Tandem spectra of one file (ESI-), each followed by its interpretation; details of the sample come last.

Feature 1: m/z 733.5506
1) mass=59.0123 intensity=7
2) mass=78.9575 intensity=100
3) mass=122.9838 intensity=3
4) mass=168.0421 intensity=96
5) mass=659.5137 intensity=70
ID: Ion formula C39H78N2O8P-; adduct and structure open. It comes off at 3.0 min. CE 32.5.

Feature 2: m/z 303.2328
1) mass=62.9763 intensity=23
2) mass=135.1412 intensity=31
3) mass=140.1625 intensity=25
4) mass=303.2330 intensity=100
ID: Best ion formula, uncertain: C20H31O2-. Possibly formed in the source. It comes off at 3.2 min. CE 32.5.

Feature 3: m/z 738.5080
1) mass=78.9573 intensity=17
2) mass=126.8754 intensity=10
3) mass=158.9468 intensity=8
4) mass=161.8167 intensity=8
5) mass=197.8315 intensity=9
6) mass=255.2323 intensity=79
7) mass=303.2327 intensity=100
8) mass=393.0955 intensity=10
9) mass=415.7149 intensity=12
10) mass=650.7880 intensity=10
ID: A weak lead: PE 36:4, C41H74NO8P, [M-H]-. This scan alone may not settle the call. Estimated probability 0.54. It comes off at 3.3 min. CE 32.5.
Peak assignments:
255.2323 C16H31O2-
303.2327 C20H31O2-

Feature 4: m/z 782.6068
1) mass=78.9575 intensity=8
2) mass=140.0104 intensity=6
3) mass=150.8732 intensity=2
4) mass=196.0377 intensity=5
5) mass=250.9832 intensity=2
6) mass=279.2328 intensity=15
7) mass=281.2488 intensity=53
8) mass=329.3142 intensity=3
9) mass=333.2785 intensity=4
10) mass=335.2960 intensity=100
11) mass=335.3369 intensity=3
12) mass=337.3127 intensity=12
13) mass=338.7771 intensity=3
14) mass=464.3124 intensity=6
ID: Ion formula C45H85NO7P-; adduct and structure open. It comes off at 3.5 min. CE 32.5.

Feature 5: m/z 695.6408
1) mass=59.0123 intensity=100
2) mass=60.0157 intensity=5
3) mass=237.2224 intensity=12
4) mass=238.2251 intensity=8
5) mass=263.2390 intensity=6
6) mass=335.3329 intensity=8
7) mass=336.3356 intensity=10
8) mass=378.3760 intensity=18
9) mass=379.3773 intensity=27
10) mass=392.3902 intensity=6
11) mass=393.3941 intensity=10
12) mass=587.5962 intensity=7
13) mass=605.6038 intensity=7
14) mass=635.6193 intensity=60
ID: Best ion formula, uncertain: C43H84NO5-. The selected precursor is its M+1 isotope peak. It comes off at 3.6 min. CE 32.5.

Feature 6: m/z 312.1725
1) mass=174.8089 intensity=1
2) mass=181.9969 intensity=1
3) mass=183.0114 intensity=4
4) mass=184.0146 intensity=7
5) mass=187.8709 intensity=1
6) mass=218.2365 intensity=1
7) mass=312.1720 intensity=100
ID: Ion formula C17H27O3S-; adduct and structure open. The selected precursor is its M+1 isotope peak. It comes off at 4.5 min. CE 32.5.

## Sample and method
Organism: Homo sapiens
Instrument: Thermo Q Exactive Orbitrap
Sample: material: whole blood; extract: methanol; method: reversed-phase C18, negative mode; clinical group: MSUD after liver transplant; sample source: Whole blood; disease state: MSUD with transplant
Data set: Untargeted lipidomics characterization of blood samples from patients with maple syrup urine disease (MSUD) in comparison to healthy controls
